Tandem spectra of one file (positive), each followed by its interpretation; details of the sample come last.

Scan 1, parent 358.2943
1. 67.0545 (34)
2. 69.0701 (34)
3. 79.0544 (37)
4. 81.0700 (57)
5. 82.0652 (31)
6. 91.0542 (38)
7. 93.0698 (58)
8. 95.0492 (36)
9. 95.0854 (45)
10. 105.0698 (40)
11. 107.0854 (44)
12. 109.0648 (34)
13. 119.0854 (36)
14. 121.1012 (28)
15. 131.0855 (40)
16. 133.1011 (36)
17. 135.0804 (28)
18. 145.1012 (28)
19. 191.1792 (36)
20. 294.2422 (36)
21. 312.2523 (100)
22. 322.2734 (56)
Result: Best ion formula, uncertain: C20H40NO4+. Confidence 0.65. Eluted at 2.8 min.
Assigned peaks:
- 67.0545 C5H7+
- 69.0701 C5H9+
- 79.0544 C6H7+
- 81.0700 C6H9+
- 91.0542 C7H7+
- 93.0698 C7H9+
- 95.0492 C6H7O+
- 95.0854 C7H11+
- 105.0698 C8H9+
- 107.0854 C8H11+
- 109.0648 C7H9O+
- 119.0854 C9H11+
- 131.0855 C10H11+
- 133.1011 C10H13+
- 135.0804 C9H11O+
- 145.1012 C11H13+
- 191.1792 C14H23+
- 294.2422 C18H32NO2+
- 312.2523 C18H34NO3+
- 322.2734 C20H36NO2+

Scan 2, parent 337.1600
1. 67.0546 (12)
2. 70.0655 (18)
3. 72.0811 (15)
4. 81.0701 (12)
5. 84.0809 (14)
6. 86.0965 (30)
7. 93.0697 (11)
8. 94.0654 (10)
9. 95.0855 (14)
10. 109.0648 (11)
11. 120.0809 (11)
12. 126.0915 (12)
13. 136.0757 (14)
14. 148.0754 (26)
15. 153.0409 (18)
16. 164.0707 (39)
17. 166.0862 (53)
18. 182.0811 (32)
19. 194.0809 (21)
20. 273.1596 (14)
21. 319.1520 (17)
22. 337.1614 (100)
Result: Tentative formulas, best first: C13H25N2O8+ (score 0.89, explains 86%). If right, neutral C13H24N2O8, [M+H]+. Assuming C13H25N2O8+: fragments: 194.0809 C10H12NO3+, 182.0811 C9H12NO3+, 166.0862 C9H12NO2+, 164.0707 C9H10NO2+, 148.0754 C9H10NO+, 136.0757 C8H10NO+, 126.0915 C7H12NO+, 120.0809 C8H10N+, 109.0648 C7H9O+, 95.0855 C7H11+, 94.0654 C6H8N+, 93.0697 C7H9+, 86.0965 C5H12N+, 84.0809 C5H10N+, 81.0701 C6H9+, 72.0811 C4H10N+, 70.0655 C4H8N+, 67.0546 C5H7+. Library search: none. Eluted at 2.3 min.

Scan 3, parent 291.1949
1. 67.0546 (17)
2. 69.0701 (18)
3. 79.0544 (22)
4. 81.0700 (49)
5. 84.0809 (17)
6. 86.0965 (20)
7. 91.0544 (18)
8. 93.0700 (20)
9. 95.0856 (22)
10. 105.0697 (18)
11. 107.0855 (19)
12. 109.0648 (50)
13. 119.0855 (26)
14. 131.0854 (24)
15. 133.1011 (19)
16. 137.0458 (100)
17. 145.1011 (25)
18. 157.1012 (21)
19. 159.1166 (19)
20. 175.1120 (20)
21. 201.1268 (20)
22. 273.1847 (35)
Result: Losses from the precursor: H2O to 273.1847. Low-mass fragments fit 159.1166 C12H15+, 157.1012 C12H13+, 145.1011 C11H13+, 133.1011 C10H13+, 131.0854 C10H11+, 119.0855 C9H11+, 107.0855 C8H11+, 105.0697 C8H9+, 95.0856 C7H11+, 93.0700 C7H9+, 91.0544 C7H7+, 86.0965 C5H12N+, 84.0809 C5H10N+, 81.0700 C6H9+, 79.0544 C6H7+, 69.0701 C5H9+, 67.0546 C5H7+. Often a marker: 91.0544 (benzyl or tropylium), 86.0965 (leucine or isoleucine immonium), 84.0809 (lysine or pipecolate immonium); isomers are possible. Formula: undetermined. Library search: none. Eluted at 2.2 min.

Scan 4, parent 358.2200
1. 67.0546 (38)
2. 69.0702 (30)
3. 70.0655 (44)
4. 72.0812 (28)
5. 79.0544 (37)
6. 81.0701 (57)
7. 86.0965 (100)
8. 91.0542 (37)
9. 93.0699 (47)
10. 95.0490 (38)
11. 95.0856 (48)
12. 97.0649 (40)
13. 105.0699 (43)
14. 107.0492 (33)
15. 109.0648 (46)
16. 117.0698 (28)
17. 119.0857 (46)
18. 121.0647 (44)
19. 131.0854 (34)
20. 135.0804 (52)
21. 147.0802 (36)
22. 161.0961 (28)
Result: Best ion formula, uncertain: C18H32NO6+. The call may need more than this one scan. Confidence 0.54. Eluted at 2.4 min.
Assigned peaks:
- 67.0546 C5H7+
- 69.0702 C5H9+
- 79.0544 C6H7+
- 81.0701 C6H9+
- 91.0542 C7H7+
- 93.0699 C7H9+
- 95.0490 C6H7O+
- 95.0856 C7H11+
- 97.0649 C6H9O+
- 105.0699 C8H9+
- 107.0492 C7H7O+
- 109.0648 C7H9O+
- 117.0698 C9H9+
- 119.0857 C9H11+
- 121.0647 C8H9O+
- 131.0854 C10H11+
- 135.0804 C9H11O+
- 147.0802 C10H11O+
- 161.0961 C11H13O+

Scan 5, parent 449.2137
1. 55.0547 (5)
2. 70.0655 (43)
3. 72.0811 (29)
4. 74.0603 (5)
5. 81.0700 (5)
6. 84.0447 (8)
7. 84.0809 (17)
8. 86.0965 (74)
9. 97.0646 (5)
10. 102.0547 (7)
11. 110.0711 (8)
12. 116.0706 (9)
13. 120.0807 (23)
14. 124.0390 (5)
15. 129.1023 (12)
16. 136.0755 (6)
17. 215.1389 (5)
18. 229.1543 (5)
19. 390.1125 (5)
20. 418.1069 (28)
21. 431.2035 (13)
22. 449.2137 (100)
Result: Losses from the precursor: H2O to 431.2035. Low-mass fragments fit 120.0807 C8H10N+, 116.0706 C5H10NO2+, 102.0547 C4H8NO2+, 86.0965 C5H12N+, 84.0809 C5H10N+, 84.0447 C4H6NO+, 81.0700 C6H9+, 74.0603 C3H8NO+, 72.0811 C4H10N+, 70.0655 C4H8N+, 55.0547 C4H7+. Often a marker: 120.0807 (phenylalanine immonium), 86.0965 (leucine or isoleucine immonium), 84.0809 (lysine or pipecolate immonium); isomers are possible. Formula: undetermined. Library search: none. Eluted at 2.2 min.

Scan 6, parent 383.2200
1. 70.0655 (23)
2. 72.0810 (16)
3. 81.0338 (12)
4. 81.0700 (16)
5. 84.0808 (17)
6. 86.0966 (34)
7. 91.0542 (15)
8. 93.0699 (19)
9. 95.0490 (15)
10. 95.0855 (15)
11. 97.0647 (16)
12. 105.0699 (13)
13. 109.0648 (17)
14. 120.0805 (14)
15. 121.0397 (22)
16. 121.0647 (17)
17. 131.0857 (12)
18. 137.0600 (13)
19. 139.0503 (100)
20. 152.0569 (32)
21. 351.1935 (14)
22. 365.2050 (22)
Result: Losses from the precursor: CH4O to 351.1935. Low-mass fragments fit 131.0857 C10H11+, 120.0805 C8H10N+, 105.0699 C8H9+, 95.0855 C7H11+, 93.0699 C7H9+, 91.0542 C7H7+, 86.0966 C5H12N+, 84.0808 C5H10N+, 81.0700 C6H9+, 81.0338 C5H5O+, 72.0810 C4H10N+, 70.0655 C4H8N+. Often a marker: 91.0542 (benzyl or tropylium), 86.0966 (leucine or isoleucine immonium), 84.0808 (lysine or pipecolate immonium); isomers are possible. Formula: undetermined. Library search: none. Eluted at 2.4 min.

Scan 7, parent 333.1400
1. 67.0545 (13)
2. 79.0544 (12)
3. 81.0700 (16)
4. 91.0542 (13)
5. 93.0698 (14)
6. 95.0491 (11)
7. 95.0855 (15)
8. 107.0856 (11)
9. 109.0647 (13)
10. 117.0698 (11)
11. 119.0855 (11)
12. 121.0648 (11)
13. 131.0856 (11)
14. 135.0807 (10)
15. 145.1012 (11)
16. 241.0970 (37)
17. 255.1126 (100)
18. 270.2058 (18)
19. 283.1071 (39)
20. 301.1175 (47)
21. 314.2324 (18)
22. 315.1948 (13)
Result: Low-mass fragments fit 145.1012 C11H13+, 131.0856 C10H11+, 119.0855 C9H11+, 117.0698 C9H9+, 107.0856 C8H11+, 95.0855 C7H11+, 93.0698 C7H9+, 91.0542 C7H7+, 81.0700 C6H9+, 79.0544 C6H7+, 67.0545 C5H7+. Formula: undetermined. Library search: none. Eluted at 2.5 min.

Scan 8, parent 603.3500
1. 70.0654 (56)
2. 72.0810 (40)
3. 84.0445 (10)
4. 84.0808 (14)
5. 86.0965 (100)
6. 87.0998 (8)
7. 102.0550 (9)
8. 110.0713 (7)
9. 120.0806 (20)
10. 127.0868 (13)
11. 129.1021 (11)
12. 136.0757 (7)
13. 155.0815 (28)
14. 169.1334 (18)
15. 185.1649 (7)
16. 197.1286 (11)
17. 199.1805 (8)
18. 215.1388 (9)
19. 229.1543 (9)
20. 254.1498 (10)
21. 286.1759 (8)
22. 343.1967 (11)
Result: Ion C30H47N6O7+, likely [M+H]+ of C30H46N6O7; structure open. This scan alone may not settle the call. Confidence 0.76. Eluted at 2.2 min.
Assigned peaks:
- 70.0654 C4H8N+
- 72.0810 C4H10N+
- 84.0445 C4H6NO+
- 84.0808 C5H10N+
- 86.0965 C5H12N+
- 102.0550 C4H8NO2+
- 110.0713 C5H8N3+
- 120.0806 C8H10N+
- 127.0868 C6H11N2O+
- 129.1021 C6H13N2O+
- 136.0757 C8H10NO+
- 155.0815 C7H11N2O2+
- 169.1334 C9H17N2O+
- 185.1649 C10H21N2O+
- 197.1286 C10H17N2O2+
- 199.1805 C11H23N2O+
- 215.1388 C10H19N2O3+
- 229.1543 C11H21N2O3+
- 254.1498 C12H20N3O3+
- 286.1759 C13H24N3O4+
- 343.1967 C15H27N4O5+

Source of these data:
Source given for the study: environmental samples
Acquired on: Q Exactive
Preparation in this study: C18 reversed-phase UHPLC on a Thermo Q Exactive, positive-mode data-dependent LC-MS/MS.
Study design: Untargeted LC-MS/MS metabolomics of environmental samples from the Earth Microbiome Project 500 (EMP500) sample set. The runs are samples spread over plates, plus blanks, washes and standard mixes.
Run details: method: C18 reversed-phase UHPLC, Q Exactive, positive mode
Project: EMP 500 Metabolomics
